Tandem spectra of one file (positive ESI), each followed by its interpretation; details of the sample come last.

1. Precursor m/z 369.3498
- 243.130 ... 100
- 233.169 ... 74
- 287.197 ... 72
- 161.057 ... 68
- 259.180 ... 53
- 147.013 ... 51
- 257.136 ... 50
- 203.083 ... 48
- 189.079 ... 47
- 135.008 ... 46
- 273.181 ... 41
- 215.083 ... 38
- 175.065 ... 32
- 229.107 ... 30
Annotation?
Ion formula C27H45+; adduct and structure open. This scan alone may not settle the call. Much of the strong signal is not assigned to this ion. Retention time: 1666 s.

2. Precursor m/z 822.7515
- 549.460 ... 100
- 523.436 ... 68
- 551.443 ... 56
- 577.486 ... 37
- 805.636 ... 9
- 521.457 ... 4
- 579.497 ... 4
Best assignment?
Ion formula probably C51H100NO6+. This scan alone may not settle the call. Much of the strong signal is not assigned to this ion. Retention time: 1667 s.

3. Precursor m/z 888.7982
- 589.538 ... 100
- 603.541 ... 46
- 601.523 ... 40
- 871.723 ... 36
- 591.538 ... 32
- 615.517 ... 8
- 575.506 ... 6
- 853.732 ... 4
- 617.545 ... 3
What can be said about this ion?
Ion formula C56H106NO6+; adduct and structure open. Class: Glycerolipids. This scan alone may not settle the call. Retention time: 1669 s.
Peak assignments: 589.538 = C35H73O6+

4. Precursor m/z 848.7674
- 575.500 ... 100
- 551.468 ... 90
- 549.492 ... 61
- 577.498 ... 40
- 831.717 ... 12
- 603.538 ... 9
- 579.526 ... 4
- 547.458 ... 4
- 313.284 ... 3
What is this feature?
Ion formula C53H102NO6+; adduct and structure open. Retention time: 1673 s.

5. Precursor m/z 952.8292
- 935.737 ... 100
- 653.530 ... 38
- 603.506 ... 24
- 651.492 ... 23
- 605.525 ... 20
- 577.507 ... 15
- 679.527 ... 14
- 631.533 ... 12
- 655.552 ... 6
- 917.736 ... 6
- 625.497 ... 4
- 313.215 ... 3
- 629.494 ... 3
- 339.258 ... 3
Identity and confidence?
Ion formula probably C61H110NO6+. Much of the strong signal is not assigned to this ion. Retention time: 1675 s.

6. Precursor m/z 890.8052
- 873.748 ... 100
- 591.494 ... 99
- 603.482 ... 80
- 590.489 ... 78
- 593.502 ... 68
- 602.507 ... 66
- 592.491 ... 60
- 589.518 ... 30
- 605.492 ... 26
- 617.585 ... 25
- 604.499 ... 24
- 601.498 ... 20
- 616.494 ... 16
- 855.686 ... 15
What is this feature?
Ion formula probably C56H106NO6+. What was isolated is the M+2 isotope of that ion. Retention time: 1676 s.

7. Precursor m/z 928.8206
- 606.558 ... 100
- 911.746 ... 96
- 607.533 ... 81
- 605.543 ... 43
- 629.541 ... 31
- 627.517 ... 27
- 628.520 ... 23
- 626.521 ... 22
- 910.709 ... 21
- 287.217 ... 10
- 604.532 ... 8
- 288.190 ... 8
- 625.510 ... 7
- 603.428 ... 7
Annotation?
Ion formula C59H108NO6+; adduct and structure open. What was isolated is the M+2 isotope of that ion. Retention time: 1679 s.

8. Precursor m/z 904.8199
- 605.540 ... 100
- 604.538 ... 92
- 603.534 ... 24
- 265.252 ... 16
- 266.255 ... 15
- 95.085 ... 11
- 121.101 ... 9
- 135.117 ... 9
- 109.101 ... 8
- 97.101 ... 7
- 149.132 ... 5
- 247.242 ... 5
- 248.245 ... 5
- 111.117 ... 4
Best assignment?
Ion formula C57H108NO6+; adduct and structure open. What was isolated is the M+2 isotope of that ion. Retention time: 1682 s.

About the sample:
Acquired on: LTQ Velos ETD
Method: LC-MS/MS lipidomics positive mode
Run type: pooled QC
Title: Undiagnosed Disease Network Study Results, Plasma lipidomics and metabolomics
